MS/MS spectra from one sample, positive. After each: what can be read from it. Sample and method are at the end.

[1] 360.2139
vs (>60%)	86.097 [C5H12N+] 185.165 [C10H21N2O+]
s (25-60%)	213.160 [C11H21N2O2+]
m (5-25%)	148.061 [C5H10NO4+] 247.130 [C10H19N2O5+] 261.145 [C11H21N2O5+]
w (<5%)	84.045 102.055 130.050 [C5H8NO3+] 360.214 [C16H30N3O6+ (precursor)]
Assignment: [M+H]+ of C16H29N3O6; a weak lead is Ile-Val-Glu, CCC(C)C(N)C(=O)NC(C(=O)NC(CCC(=O)O)C(=O)O)C(C)C or something close to it. Retention 60 s.
Candidates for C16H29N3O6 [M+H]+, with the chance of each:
- 0.18 Leu-Val-Glu, CC(C)CC(N)C(=O)NC(C(=O)NC(CCC(=O)O)C(=O)O)C(C)C
- 0.09 Ile-Val-Glu, CCC(C)C(N)C(=O)NC(C(=O)NC(CCC(=O)O)C(=O)O)C(C)C
- 0.04 Val-Leu-Glu, CC(C)CC(NC(=O)C(N)C(C)C)C(=O)NC(CCC(=O)O)C(=O)O
- 0.69 something else

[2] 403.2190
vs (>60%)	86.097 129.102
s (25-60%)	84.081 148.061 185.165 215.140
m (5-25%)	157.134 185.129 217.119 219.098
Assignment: Tentative formulas, best first: C17H31N4O7+, score 0.53. The first would be C17H30N4O7 as [M+H]+. Under C17H31N4O7+: fragment formulas: 219.098 C8H15N2O5+, 217.119 C9H17N2O4+, 215.140 C10H19N2O3+, 185.165 C10H21N2O+, 185.129 C9H17N2O2+, 157.134 C8H17N2O+, 148.061 C5H10NO4+, 129.102 C6H13N2O+, 86.097 C5H12N+, 84.081 C5H10N+. Retention 54 s.

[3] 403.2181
vs (>60%)	86.097 [C5H12N+] 173.092 [C7H13N2O3+]
s (25-60%)	129.103 [C6H13N2O+] 185.165 [C10H21N2O+] 215.140 [C10H19N2O3+] 217.119 [C9H17N2O4+]
m (5-25%)	148.061 [C5H10NO4+] 157.134 [C8H17N2O+] 213.160 [C11H21N2O2+] 247.130 [C10H19N2O5+]
Assignment: Likely formula C17H30N4O7 ([M+H]+, ion C17H31N4O7+). A better scan would help confirm this. Retention 61 s.

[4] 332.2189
vs (>60%)	86.097 [C5H12N+]
s (25-60%)	185.165 [C10H21N2O+]
m (5-25%)	143.118 [C7H15N2O+] 149.060 [C9H9O2+] 162.076 [C6H12NO4+] 199.181 [C11H23N2O+] 213.160 [C11H21N2O2+] 215.140 [C10H19N2O3+] 227.176 [C12H23N2O2+]
w (<5%)	314.208 [C15H28N3O4+]
Assignment: [M+H]+ of C15H29N3O5; a weak lead is Leu-Val-Thr, CC(C)CC(N)C(=O)NC(C(=O)NC(C(=O)O)C(C)O)C(C)C or something close to it. Retention 62 s.
Candidates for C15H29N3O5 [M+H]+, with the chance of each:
- 0.09 Leu-Val-Thr, CC(C)CC(N)C(=O)NC(C(=O)NC(C(=O)O)C(C)O)C(C)C
- 0.05 Val-Leu-Thr, CC(C)CC(NC(=O)C(N)C(C)C)C(=O)NC(C(=O)O)C(C)O
- 0.04 Ile-Val-Thr, CCC(C)C(N)C(=O)NC(C(=O)NC(C(=O)O)C(C)O)C(C)C
- 0.82 something else

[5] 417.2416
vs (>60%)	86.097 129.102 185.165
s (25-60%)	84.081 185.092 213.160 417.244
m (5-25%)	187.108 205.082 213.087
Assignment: Tentative formulas, best first: C20H37N2O5S+, score 0.21. Fragments with one fitting formula: 129.102 C6H13N2O+, 86.097 C5H12N+, 84.081 C5H10N+. Possible markers: 86.097 (leucine or isoleucine immonium), 84.081 (lysine or pipecolate immonium). Retention 66 s.

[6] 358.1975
vs (>60%)	245.114 [C10H17N2O5+]
m (5-25%)	86.097 [C5H12N+] 183.150 [C10H19N2O+] 211.144 [C11H19N2O2+] 358.198 [C16H28N3O6+ (precursor)]
w (<5%)	148.061
Assignment: [M+H]+ of C16H27N3O6; a weak lead is Ile-Pro-Glu, CCC(C)C(N)C(=O)N1CCCC1C(=O)NC(CCC(=O)O)C(=O)O or something close to it. Retention 64 s.
Candidates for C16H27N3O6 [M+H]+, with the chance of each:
- 0.23 Ile-Pro-Glu, CCC(C)C(N)C(=O)N1CCCC1C(=O)NC(CCC(=O)O)C(=O)O
- 0.17 Leu-Pro-Glu, CC(C)CC(N)C(=O)N1CCCC1C(=O)NC(CCC(=O)O)C(=O)O
- 0.60 something else

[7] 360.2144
vs (>60%)	86.097 [C5H12N+] 185.165 [C10H21N2O+]
s (25-60%)	213.160 [C11H21N2O2+]
m (5-25%)	148.061 [C5H10NO4+] 247.129 [C10H19N2O5+]
w (<5%)	102.055 130.050 259.129 261.144
Assignment: [M+H]+ of C16H29N3O6; a weak lead is Ile-Val-Glu, CCC(C)C(N)C(=O)NC(C(=O)NC(CCC(=O)O)C(=O)O)C(C)C or something close to it. Retention 49 s.
Candidates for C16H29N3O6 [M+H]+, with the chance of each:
- 0.18 Leu-Val-Glu, CC(C)CC(N)C(=O)NC(C(=O)NC(CCC(=O)O)C(=O)O)C(C)C
- 0.09 Ile-Val-Glu, CCC(C)C(N)C(=O)NC(C(=O)NC(CCC(=O)O)C(=O)O)C(C)C
- 0.04 Val-Leu-Glu, CC(C)CC(NC(=O)C(N)C(C)C)C(=O)NC(CCC(=O)O)C(=O)O
- 0.69 something else

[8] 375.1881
vs (>60%)	86.097 [C5H12N+] 129.102 [C6H13N2O+] 133.061 [C4H9N2O3+] 244.093 [C9H14N3O5+]
s (25-60%)	84.045 [C4H6NO+] 84.081 [C5H10N+] 88.040 [C3H6NO2+] 132.102 [C6H14NO2+] 226.083 [C9H12N3O4+]
m (5-25%)	227.067 [C9H11N2O5+]
Assignment: [M+H]+ of C15H26N4O7; a weak lead is Asp-Gln-Ile, CCC(C)C(NC(=O)C(CCC(N)=O)NC(=O)C(N)CC(=O)O)C(=O)O or something close to it. Retention 61 s.

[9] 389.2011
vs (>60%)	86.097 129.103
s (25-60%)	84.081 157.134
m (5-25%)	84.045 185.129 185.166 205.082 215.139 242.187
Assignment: Fragments with one fitting formula: 157.134 C8H17N2O+, 129.103 C6H13N2O+, 86.097 C5H12N+, 84.081 C5H10N+, 84.045 C4H6NO+. Possible markers: 86.097 (leucine or isoleucine immonium), 84.081 (lysine or pipecolate immonium). Retention 50 s.

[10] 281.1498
vs (>60%)	136.076 [C8H10NO+]
s (25-60%)	120.081 [C8H10N+] 182.081 [C9H12NO3+]
m (5-25%)	119.049 [C8H7O+] 129.102 [C6H13N2O+] 165.055 [C9H9O3+] 281.150 [C14H21N2O4+ (precursor)]
w (<5%)	86.097 [C5H12N+] 91.054 [C7H7+] 235.144
Assignment: Likely formula C14H20N2O4 ([M+H]+, ion C14H21N2O4+). Retention 53 s.
Candidates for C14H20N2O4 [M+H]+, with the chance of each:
- 0.13 Val-Tyr, CC(C)C(N)C(=O)NC(Cc1ccc(O)cc1)C(=O)O
- 0.09 2-(5-aminopentanoylamino)-3-(4-hydroxyphenyl)propanoic acid, NCCCCC(=O)NC(Cc1ccc(O)cc1)C(=O)O
- 0.06 Tyrosyl-Valine, CC(C)C(NC(=O)C(N)Cc1ccc(O)cc1)C(=O)O
- 0.72 something else

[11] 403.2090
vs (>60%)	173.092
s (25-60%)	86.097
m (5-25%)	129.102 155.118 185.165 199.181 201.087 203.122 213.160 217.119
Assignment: Tentative formulas, best first: C18H31N2O8+, score 0.21. Fragments with one fitting formula: 173.092 C7H13N2O3+, 155.118 C8H15N2O+, 129.102 C6H13N2O+, 86.097 C5H12N+. Possible markers: 86.097 (leucine or isoleucine immonium). Retention 66 s.

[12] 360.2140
vs (>60%)	86.097 [C5H12N+] 185.165 [C10H21N2O+]
s (25-60%)	213.160 [C11H21N2O2+]
m (5-25%)	148.061 [C5H10NO4+] 247.129 [C10H19N2O5+] 261.145 [C11H21N2O5+]
w (<5%)	84.045 130.050 259.130
Assignment: [M+H]+ of C16H29N3O6; a weak lead is Ile-Val-Glu, CCC(C)C(N)C(=O)NC(C(=O)NC(CCC(=O)O)C(=O)O)C(C)C or something close to it. Retention 54 s.
Candidates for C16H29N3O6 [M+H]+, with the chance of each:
- 0.18 Leu-Val-Glu, CC(C)CC(N)C(=O)NC(C(=O)NC(CCC(=O)O)C(=O)O)C(C)C
- 0.09 Ile-Val-Glu, CCC(C)C(N)C(=O)NC(C(=O)NC(CCC(=O)O)C(=O)O)C(C)C
- 0.04 Val-Leu-Glu, CC(C)CC(NC(=O)C(N)C(C)C)C(=O)NC(CCC(=O)O)C(=O)O
- 0.69 something else

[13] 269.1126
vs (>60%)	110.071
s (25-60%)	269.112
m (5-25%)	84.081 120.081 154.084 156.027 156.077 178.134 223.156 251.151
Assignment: Likely formula C10H18N2O5 ([M+Na]+, ion C10H18N2NaO5+). Retention 51 s.

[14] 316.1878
vs (>60%)	203.103 [C8H15N2O4+]
m (5-25%)	86.097 [C5H12N+] 183.149 [C10H19N2O+] 211.144 [C11H19N2O2+] 217.130 316.191
w (<5%)	84.081 116.071 185.093 215.139 [C10H19N2O3+]
Assignment: [M+H]+ of C14H25N3O5; a weak lead is Ile-Pro-Ser, CCC(C)C(N)C(=O)N1CCCC1C(=O)NC(CO)C(=O)O or something close to it. Retention 53 s.
Candidates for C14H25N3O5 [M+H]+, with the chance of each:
- 0.25 Ile-Pro-Ser, CCC(C)C(N)C(=O)N1CCCC1C(=O)NC(CO)C(=O)O
- 0.20 Leu-Pro-Ser, CC(C)CC(N)C(=O)N1CCCC1C(=O)NC(CO)C(=O)O
- 0.55 something else

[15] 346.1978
vs (>60%)	86.097 [C5H12N+] 185.165 [C10H21N2O+]
s (25-60%)	213.160 [C11H21N2O2+]
m (5-25%)	118.086 [C5H12NO2+] 233.115 247.129 [C10H19N2O5+]
w (<5%)	84.081 129.102
Assignment: Likely formula C15H27N3O6 ([M+H]+, ion C15H28N3O6+). Retention 52 s.
Candidates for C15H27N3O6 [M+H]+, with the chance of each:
- 0.30 Leu-Val-Asp, CC(C)CC(N)C(=O)NC(C(=O)NC(CC(=O)O)C(=O)O)C(C)C
- 0.10 Ile-Val-Asp, CCC(C)C(N)C(=O)NC(C(=O)NC(CC(=O)O)C(=O)O)C(C)C
- 0.60 something else

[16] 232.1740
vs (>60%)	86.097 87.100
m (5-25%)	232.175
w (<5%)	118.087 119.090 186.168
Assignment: [M+H]+ of C11H22N2O3; a weak lead is H-Ile-Val-OH, CCC(C)C(N)C(=O)NC(C(=O)O)C(C)C or something close to it. Class: Carboxylic acids and derivatives. The selected precursor is its M+1 isotope peak. Retention 62 s.

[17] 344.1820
vs (>60%)	231.098 [C9H15N2O5+]
m (5-25%)	86.097 [C5H12N+] 116.071 [C5H10NO2+] 183.150 [C10H19N2O+] 211.145 [C11H19N2O2+] 344.183 [C15H26N3O6+ (precursor)]
w (<5%)	211.108
Assignment: [M+H]+ of C15H25N3O6; a weak lead is Ile-Pro-Asp, CCC(C)C(N)C(=O)N1CCCC1C(=O)NC(CC(=O)O)C(=O)O or something close to it. Retention 64 s.
Candidates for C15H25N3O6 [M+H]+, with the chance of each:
- 0.16 Ile-Pro-Asp, CCC(C)C(N)C(=O)N1CCCC1C(=O)NC(CC(=O)O)C(=O)O
- 0.14 Leu-Pro-Asp, CC(C)CC(N)C(=O)N1CCCC1C(=O)NC(CC(=O)O)C(=O)O
- 0.70 something else

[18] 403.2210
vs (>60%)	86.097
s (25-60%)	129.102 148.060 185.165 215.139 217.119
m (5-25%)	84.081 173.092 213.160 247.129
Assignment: Fragments with one fitting formula: 173.092 C7H13N2O3+, 129.102 C6H13N2O+, 86.097 C5H12N+, 84.081 C5H10N+. Possible markers: 86.097 (leucine or isoleucine immonium), 84.081 (lysine or pipecolate immonium). Retention 59 s.

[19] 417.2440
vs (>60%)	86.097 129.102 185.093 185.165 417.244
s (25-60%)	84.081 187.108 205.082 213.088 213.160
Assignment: Fragments with one fitting formula: 129.102 C6H13N2O+, 86.097 C5H12N+, 84.081 C5H10N+. Possible markers: 86.097 (leucine or isoleucine immonium), 84.081 (lysine or pipecolate immonium). Retention 67 s.

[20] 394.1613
vs (>60%)	185.092 [C8H13N2O3+]
s (25-60%)	136.076 [C8H10NO+] 213.087 [C9H13N2O4+] 279.135 [C14H19N2O4+]
m (5-25%)	116.071 [C5H10NO2+] 125.071 [C6H9N2O+] 167.082 [C8H11N2O2+] 182.081 [C9H12NO3+] 359.124 [C18H19N2O6+] 394.164 [C18H24N3O7+ (precursor)]
Assignment: [M+H]+ of C18H23N3O7; a weak lead is Asp-Pro-Tyr, NC(CC(=O)O)C(=O)N1CCCC1C(=O)NC(Cc1ccc(O)cc1)C(=O)O or something close to it. Retention 67 s.
Candidates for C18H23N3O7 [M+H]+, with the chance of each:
- 0.66 Asp-Pro-Tyr, NC(CC(=O)O)C(=O)N1CCCC1C(=O)NC(Cc1ccc(O)cc1)C(=O)O
- 0.34 something else

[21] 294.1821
vs (>60%)	84.081 [C5H10N+] 120.081 [C8H10N+] 129.102 [C6H13N2O+] 130.086 [C6H12NO2+] 147.113 [C6H15N2O2+] 294.182 [C15H24N3O3+ (precursor)]
m (5-25%)	101.107 [C5H13N2+] 138.053 197.090 276.172 [C15H22N3O2+]
Assignment: [M+H]+ of C15H23N3O3; probably phenylalanyllysine, NCCCCC(NC(=O)C(N)Cc1ccccc1)C(=O)O or a near isomer. Class: Carboxylic acids and derivatives. Retention 54 s.
Candidates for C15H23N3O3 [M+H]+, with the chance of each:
- 0.73 phenylalanyllysine, NCCCCC(NC(=O)C(N)Cc1ccccc1)C(=O)O
- 0.27 something else

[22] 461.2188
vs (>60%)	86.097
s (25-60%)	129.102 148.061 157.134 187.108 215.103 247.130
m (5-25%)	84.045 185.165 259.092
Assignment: Tentative formulas, best first: C18H33N6O6S+, score 0.20. Fragments with one fitting formula: 157.134 C8H17N2O+, 148.061 C5H10NO4+, 129.102 C6H13N2O+, 86.097 C5H12N+, 84.045 C4H6NO+. Possible markers: 86.097 (leucine or isoleucine immonium), 84.045 (glutamate or glutamine fragment). Retention 61 s.

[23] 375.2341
vs (>60%)	133.061 [C4H9N2O3+] 375.236 [C15H31N6O5+ (precursor)]
s (25-60%)	86.097 [C5H12N+] 244.093 [C9H14N3O5+]
m (5-25%)	84.045 [C4H6NO+] 84.081 [C5H10N+] 88.040 [C3H6NO2+] 129.066 [C5H9N2O2+] 129.102 [C6H13N2O+] 225.172 [C11H21N4O+]
Assignment: Best ion formula, uncertain: C15H31N6O5+. Retention 49 s.

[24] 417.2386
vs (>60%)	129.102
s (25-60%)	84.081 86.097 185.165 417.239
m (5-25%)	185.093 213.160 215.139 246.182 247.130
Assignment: Tentative formulas, best first: C23H33N2O5+, score 0.89. The first would be C23H32N2O5 as [M+H]+. Under C23H33N2O5+: main product ions: 247.130 C10H19N2O5+, 215.139 C10H19N2O3+, 213.160 C11H21N2O2+, 185.165 C10H21N2O+, 185.093 C8H13N2O3+, 129.102 C6H13N2O+, 86.097 C5H12N+, 84.081 C5H10N+. Retention 56 s.

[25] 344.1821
vs (>60%)	231.098 [C9H15N2O5+]
m (5-25%)	86.097 [C5H12N+] 116.071 [C5H10NO2+] 183.149 [C10H19N2O+] 199.108 [C9H15N2O3+] 211.144 [C11H19N2O2+] 344.183 [C15H26N3O6+ (precursor)]
w (<5%)	183.114 201.124 227.103
Assignment: [M+H]+ of C15H25N3O6; a weak lead is Ile-Pro-Asp, CCC(C)C(N)C(=O)N1CCCC1C(=O)NC(CC(=O)O)C(=O)O or something close to it. Retention 53 s.
Candidates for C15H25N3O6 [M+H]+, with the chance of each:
- 0.16 Ile-Pro-Asp, CCC(C)C(N)C(=O)N1CCCC1C(=O)NC(CC(=O)O)C(=O)O
- 0.14 Leu-Pro-Asp, CC(C)CC(N)C(=O)N1CCCC1C(=O)NC(CC(=O)O)C(=O)O
- 0.70 something else

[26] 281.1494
vs (>60%)	136.076 [C8H10NO+]
m (5-25%)	84.081 [C5H10N+] 86.097 [C5H12N+] 104.053 119.049 [C8H7O+] 120.081 [C8H10N+] 129.102 [C6H13N2O+] 165.055 [C9H9O3+] 182.081 [C9H12NO3+] 281.149 [C14H21N2O4+ (precursor)]
Assignment: Likely formula C14H20N2O4 ([M+H]+, ion C14H21N2O4+). Retention 59 s.
Candidates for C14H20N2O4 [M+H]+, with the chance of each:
- 0.13 Val-Tyr, CC(C)C(N)C(=O)NC(Cc1ccc(O)cc1)C(=O)O
- 0.09 2-(5-aminopentanoylamino)-3-(4-hydroxyphenyl)propanoic acid, NCCCCC(=O)NC(Cc1ccc(O)cc1)C(=O)O
- 0.06 Tyrosyl-Valine, CC(C)C(NC(=O)C(N)Cc1ccc(O)cc1)C(=O)O
- 0.72 something else

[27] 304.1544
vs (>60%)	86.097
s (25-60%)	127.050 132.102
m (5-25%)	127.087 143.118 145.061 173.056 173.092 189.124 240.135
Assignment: Fragments with one fitting formula: 143.118 C7H15N2O+, 132.102 C6H14NO2+, 127.087 C6H11N2O+, 127.050 C5H7N2O2+, 86.097 C5H12N+. Possible markers: 86.097 (leucine or isoleucine immonium). Retention 53 s.

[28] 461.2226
vs (>60%)	86.097 [C5H12N+]
s (25-60%)	148.060 [C5H10NO4+] 157.134 [C8H17N2O+] 187.108 [C8H15N2O3+] 215.103 [C9H15N2O4+] 247.129 [C10H19N2O5+] 259.093 [C10H15N2O6+]
m (5-25%)	129.102 [C6H13N2O+] 201.087 [C8H13N2O4+] 231.171 [C11H23N2O3+]
Assignment: Best ion formula, uncertain: C19H33N4O9+. A better scan would help confirm this. Retention 57 s.

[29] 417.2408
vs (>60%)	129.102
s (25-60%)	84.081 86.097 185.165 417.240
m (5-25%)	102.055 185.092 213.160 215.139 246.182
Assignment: Fragments with one fitting formula: 129.102 C6H13N2O+, 102.055 C4H8NO2+, 86.097 C5H12N+, 84.081 C5H10N+. Possible markers: 86.097 (leucine or isoleucine immonium), 84.081 (lysine or pipecolate immonium). Retention 60 s.

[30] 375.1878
vs (>60%)	133.061 [C4H9N2O3+] 244.093 [C9H14N3O5+]
s (25-60%)	84.081 [C5H10N+] 86.097 [C5H12N+] 88.039 [C3H6NO2+] 129.102 [C6H13N2O+] 225.172 [C11H21N4O+]
m (5-25%)	84.045 [C4H6NO+] 129.066 [C5H9N2O2+] 173.056 [C6H9N2O4+]
Assignment: [M+H]+ of C15H26N4O7; a weak lead is Asp-Gln-Ile, CCC(C)C(NC(=O)C(CCC(N)=O)NC(=O)C(N)CC(=O)O)C(=O)O or something close to it. Retention 55 s.

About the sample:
Organism or sample type: Bacillus subtilis
Instrument: Q Exactive
Data set: Bacillus-Fungus interaction IV
